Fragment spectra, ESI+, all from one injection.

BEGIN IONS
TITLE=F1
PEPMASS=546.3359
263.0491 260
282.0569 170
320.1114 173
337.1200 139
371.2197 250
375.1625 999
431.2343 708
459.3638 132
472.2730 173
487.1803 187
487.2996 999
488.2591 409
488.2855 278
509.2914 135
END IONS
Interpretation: Candidate ion formulas, none certain: C30H48N3O4S+, score 0.08. tR 6.9 min.

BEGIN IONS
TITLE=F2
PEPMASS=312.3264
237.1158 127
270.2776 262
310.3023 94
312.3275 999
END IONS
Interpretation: Tentative composition C20H42NO+. (p = 0.79). tR 8.1 min.
Annotated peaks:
  312.3275 precursor
  270.2776 C17H36NO+ (C3H6 lost)

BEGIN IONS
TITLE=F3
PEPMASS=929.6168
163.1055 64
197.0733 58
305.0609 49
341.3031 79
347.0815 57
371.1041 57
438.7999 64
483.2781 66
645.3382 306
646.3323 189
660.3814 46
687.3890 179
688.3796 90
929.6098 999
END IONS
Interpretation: Small ions: 163.1055 C6H15N2O3+. tR 9.6 min.

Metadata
Organism or sample type: Staphylococcus aureus
MS platform: maXis
Sample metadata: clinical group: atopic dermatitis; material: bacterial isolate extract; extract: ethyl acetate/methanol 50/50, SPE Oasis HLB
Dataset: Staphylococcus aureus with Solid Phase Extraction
Keywords: metabolomics, LC-MS
